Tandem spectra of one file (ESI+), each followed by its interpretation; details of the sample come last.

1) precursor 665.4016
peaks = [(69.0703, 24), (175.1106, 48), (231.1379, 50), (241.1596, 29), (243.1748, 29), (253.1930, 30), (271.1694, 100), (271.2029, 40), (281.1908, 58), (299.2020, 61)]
Tentative composition C40H57O8+. Retention time: 11.3 min.
Fragment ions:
  299.2020: C20H27O2+
  281.1908: C20H25O+
  271.1694: C18H23O2+
  243.1748: C17H23O+
  241.1596: C17H21O+
  231.1379: C15H19O2+
  69.0703: C5H9+

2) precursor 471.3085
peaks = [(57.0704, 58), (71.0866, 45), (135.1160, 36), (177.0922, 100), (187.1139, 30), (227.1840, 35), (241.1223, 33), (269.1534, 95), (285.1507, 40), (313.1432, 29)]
Tentative composition C29H43O5+. Retention time: 12.8 min.

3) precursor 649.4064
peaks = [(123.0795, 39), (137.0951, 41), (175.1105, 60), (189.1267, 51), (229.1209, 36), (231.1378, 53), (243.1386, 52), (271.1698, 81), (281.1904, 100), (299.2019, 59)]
Formula candidates: C34H58N4O6P+, score 0.08. Retention time: 11.0 min.

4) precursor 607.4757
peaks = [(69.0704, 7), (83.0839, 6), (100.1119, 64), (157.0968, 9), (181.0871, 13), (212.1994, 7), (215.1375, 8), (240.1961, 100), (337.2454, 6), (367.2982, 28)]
Small ions: 100.1119 C6H14N+, 69.0704 C5H9+. Retention time: 13.7 min.

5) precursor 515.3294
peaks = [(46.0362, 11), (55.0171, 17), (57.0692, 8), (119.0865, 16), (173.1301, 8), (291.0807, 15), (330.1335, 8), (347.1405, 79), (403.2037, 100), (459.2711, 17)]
Small ions: 57.0692 C4H9+. Retention time: 15.3 min.

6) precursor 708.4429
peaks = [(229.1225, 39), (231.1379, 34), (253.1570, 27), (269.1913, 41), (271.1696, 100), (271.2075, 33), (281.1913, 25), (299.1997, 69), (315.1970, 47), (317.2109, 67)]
No confident match or formula. Retention time: 11.1 min.

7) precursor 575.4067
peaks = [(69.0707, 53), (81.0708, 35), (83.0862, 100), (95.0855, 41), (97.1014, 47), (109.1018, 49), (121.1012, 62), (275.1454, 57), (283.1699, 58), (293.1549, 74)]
Tentative composition C38H55O4+. Retention time: 15.2 min.
Fragment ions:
  293.1549: C20H21O2+
  283.1699: C19H23O2+
  121.1012: C9H13+
  109.1018: C8H13+
  97.1014: C7H13+
  95.0855: C7H11+
  83.0862: C6H11+
  81.0708: C6H9+
  69.0707: C5H9+

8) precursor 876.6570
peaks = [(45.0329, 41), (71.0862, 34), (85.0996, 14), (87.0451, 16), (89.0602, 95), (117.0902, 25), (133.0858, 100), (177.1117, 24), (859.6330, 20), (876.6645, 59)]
Tentatively CCCCCCCCCCCCCCCCOCCOCCOCCOCCOCCOCCOCCOCCOCCOCCOCCOCCOCCOCCO or a related isomer (C44H90O15, [M+NH4]+). Class: Organooxygen compounds. Retention time: 14.3 min.
Fragment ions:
  876.6645: C44H94NO15+ (precursor)
  859.6330: C44H91O15+ (NH3 lost)
  177.1117: C8H17O4+
  133.0858: C6H13O3+
  117.0902: C6H13O2+
  89.0602: C4H9O2+
  87.0451: C4H7O2+
  71.0862: C5H11+
  45.0329: C2H5O+
Candidates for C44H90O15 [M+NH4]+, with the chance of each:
  CCCCCCCCCCCCCCCCOCCOCCOCCOCCOCCOCCOCCOCCOCCOCCOCCOCCOCCOCCO: 0.27
  not listed: 0.73

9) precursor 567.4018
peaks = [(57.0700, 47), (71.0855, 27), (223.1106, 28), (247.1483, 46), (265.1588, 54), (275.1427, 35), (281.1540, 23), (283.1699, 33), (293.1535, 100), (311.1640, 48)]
Ion C36H55O5+, likely [M+H-2H2O]+ of C36H58O7; structure open. Retention time: 15.1 min.
Fragment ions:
  311.1640: C20H23O3+
  293.1535: C20H21O2+
  283.1699: C19H23O2+
  281.1540: C19H21O2+
  275.1427: C20H19O+
  265.1588: C19H21O+
  247.1483: C19H19+
  71.0855: C5H11+
  57.0700: C4H9+

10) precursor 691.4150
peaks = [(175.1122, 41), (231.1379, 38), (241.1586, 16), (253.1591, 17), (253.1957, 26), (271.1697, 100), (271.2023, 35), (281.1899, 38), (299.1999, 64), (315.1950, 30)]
Formula candidates: C40H60NaO8+, score 0.12. Retention time: 11.1 min.

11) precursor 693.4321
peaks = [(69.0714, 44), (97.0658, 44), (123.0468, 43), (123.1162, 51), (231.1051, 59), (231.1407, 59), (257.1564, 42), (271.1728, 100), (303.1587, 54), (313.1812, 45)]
Small ions: 123.1162 C9H15+. Retention time: 13.9 min.

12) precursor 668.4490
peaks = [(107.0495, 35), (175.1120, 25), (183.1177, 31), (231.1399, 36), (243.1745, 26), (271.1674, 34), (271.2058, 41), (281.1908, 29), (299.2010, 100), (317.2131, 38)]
Tentative composition C40H62NO7+. Retention time: 11.4 min.
Fragment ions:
  317.2131: C23H27N+•
  299.2010: C20H27O2+
  281.1908: C20H25O+
  271.2058: C19H27O+
  243.1745: C17H23O+
  183.1177: C14H15+
  175.1120: C12H15O+
  107.0495: C7H7O+

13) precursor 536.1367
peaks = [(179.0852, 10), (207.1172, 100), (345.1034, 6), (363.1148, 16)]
Unassigned. Retention time: 14.4 min.

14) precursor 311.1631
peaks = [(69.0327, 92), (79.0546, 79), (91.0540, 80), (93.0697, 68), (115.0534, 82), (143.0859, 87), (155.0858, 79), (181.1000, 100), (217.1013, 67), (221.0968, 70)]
Tentative composition C20H23O3+. May be an in-source fragment. Retention time: 15.1 min.
Fragment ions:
  221.0968: C16H13O+ (C4H10O2 lost)
  217.1013: C17H13+ (C3H10O3 lost)
  155.0858: C12H11+
  143.0859: C11H11+
  115.0534: C9H7+
  93.0697: C7H9+
  91.0540: C7H7+
  79.0546: C6H7+
  69.0327: C4H5O+

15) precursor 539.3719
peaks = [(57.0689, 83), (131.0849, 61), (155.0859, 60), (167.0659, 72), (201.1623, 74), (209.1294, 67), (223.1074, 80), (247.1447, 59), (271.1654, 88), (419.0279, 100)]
Small ions: 155.0859 C12H11+, 131.0849 C10H11+. Retention time: 14.2 min.

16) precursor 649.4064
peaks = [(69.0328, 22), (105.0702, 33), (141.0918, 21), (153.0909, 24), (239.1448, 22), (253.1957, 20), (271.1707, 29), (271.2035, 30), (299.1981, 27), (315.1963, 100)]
Small ions: 105.0702 C8H9+. Retention time: 12.5 min.

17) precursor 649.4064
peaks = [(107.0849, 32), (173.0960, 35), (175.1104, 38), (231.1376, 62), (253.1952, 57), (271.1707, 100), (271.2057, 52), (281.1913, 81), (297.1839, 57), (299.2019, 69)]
Small ions: 107.0849 C8H11+. Retention time: 11.7 min.

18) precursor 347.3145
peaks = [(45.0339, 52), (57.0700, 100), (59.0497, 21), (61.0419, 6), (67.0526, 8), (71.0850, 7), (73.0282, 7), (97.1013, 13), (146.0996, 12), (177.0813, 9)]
Formula candidates: C20H43O4+, score 0.84. Top candidate: [M+H]+ of C20H42O4. Assuming C20H43O4+: main product ions: 97.1013 C7H13+, 73.0282 C3H5O2+, 71.0850 C5H11+, 59.0497 C3H7O+, 57.0700 C4H9+, 45.0339 C2H5O+. Retention time: 13.9 min.

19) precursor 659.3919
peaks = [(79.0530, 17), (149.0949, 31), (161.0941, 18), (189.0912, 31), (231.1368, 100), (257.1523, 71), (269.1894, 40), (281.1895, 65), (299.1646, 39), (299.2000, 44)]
No annotation. Retention time: 12.9 min.

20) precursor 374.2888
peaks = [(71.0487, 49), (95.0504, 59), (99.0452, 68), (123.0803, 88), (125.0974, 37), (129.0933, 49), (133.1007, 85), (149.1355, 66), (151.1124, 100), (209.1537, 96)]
Tentative composition C20H40NO5+. Retention time: 12.4 min.

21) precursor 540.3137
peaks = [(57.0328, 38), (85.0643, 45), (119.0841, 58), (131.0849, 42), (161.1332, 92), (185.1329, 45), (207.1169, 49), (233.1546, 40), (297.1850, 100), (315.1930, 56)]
Tentative composition C28H46NO9+. Retention time: 13.3 min.

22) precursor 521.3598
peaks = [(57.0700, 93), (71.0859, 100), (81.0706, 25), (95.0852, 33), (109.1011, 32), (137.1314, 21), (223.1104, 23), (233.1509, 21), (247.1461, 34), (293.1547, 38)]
Small ions: 109.1011 C8H13+, 95.0852 C7H11+, 81.0706 C6H9+, 71.0859 C5H11+, 57.0700 C4H9+. Retention time: 14.2 min.

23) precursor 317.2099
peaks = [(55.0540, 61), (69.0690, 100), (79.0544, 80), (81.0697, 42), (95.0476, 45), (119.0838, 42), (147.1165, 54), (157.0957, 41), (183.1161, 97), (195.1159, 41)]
The ion is C20H29O3+. Retention time: 12.2 min.

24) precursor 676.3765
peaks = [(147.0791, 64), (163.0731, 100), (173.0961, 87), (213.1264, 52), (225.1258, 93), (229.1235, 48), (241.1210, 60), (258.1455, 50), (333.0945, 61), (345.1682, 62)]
Not annotated. Retention time: 11.2 min.

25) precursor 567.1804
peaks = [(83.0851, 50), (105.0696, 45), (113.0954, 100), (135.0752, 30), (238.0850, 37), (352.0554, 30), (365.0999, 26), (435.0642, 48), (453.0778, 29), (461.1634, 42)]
Small ions: 105.0696 C8H9+, 83.0851 C6H11+. Retention time: 11.3 min.

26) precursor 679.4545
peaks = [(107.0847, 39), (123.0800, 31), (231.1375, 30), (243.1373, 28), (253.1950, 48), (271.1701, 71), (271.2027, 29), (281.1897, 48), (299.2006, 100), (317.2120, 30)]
No annotation. Retention time: 11.4 min.

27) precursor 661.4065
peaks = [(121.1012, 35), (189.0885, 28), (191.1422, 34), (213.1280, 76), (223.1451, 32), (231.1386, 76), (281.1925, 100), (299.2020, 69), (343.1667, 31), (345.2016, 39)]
Tentative composition C41H57O7+. This scan alone may not settle the call. Retention time: 13.4 min.

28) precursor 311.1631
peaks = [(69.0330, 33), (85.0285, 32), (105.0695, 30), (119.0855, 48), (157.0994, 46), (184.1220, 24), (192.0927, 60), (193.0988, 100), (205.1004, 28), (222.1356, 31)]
The ion is C20H23O3+. Some main peaks are unassigned, so the spectrum may be mixed. Retention time: 11.2 min.

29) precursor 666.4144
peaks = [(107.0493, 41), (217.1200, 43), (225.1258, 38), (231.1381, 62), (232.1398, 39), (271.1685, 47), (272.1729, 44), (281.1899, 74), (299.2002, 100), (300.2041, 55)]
Small ions: 107.0493 C7H7O+. Retention time: 11.3 min.

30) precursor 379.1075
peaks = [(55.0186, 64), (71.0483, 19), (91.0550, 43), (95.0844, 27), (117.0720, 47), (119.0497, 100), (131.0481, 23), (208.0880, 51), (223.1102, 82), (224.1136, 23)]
Tentatively Cc1ccc(C(=O)Oc2ccc(C=Nc3ccc(F)c([N+](=O)[O-])c3)cc2)cc1 (C21H15FN2O4, [M+H]+). Retention time: 13.6 min.

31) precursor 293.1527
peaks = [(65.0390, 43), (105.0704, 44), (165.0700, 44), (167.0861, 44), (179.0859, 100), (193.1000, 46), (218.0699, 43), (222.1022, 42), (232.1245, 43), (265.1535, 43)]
Tentative composition C20H21O2+. Retention time: 14.2 min.
Fragment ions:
  232.1245: C18H16+•
  179.0859: C14H11+
  167.0861: C13H11+
  165.0700: C13H9+
  105.0704: C8H9+
  65.0390: C5H5+

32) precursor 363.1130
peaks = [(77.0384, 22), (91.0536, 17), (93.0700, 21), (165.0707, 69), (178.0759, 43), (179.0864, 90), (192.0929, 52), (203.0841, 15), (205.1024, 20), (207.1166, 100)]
Tentative composition C23H20ClO2+. Retention time: 14.5 min.
Fragment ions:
  207.1166: C16H15+
  192.0929: C15H12+•
  179.0864: C14H11+
  165.0707: C13H9+
  93.0700: C7H9+
  91.0536: C7H7+
  77.0384: C6H5+

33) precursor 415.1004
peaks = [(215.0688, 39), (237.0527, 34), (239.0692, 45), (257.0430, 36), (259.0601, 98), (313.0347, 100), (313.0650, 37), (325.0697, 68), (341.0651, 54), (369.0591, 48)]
Tentatively CCOC1OC(=O)c2c(O)c(C)c3c(c21)Oc1c(C=O)c(OC)cc(C)c1C(=O)O3 or a related isomer (C21H18O9, [M+H]+). Retention time: 11.2 min.
Fragment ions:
  369.0591: C19H13O8+ (C2H6O lost)
  341.0651: C18H13O7+ (C3H6O2 lost)
  325.0697: C18H13O6+ (C3H6O3 lost)
  313.0347: C16H9O7+
  259.0601: C14H11O5+
Candidates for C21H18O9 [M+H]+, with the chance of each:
  CCOC1OC(=O)c2c(O)c(C)c3c(c21)Oc1c(C=O)c(OC)cc(C)c1C(=O)O3: 0.27
  CCOc1c(C)c2c(c3c1C(=O)OC3O)Oc1c(C=O)c(OC)cc(C)c1C(=O)O2: 0.07
  not listed: 0.66

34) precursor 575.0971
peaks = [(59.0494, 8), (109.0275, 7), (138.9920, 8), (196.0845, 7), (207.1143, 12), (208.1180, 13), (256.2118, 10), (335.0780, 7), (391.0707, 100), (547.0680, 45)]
Mass differences fit C2H4 to 547.0680. Small ions: 59.0494 C3H7O+. Retention time: 13.6 min.

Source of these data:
Source: Sandwithia guyanensis
Mass spectrometer: 6520 Quadrupole Time-of-Flight LC/MS
Preparation in this study: Bark extract fractionated chromatographically; fractions analysed by LC-MS/MS in positive mode on an Agilent 6520 QTOF.
Material: bark
Fraction: F14
Data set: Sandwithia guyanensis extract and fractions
Tags: Sandwithia, Euphorbiaceae
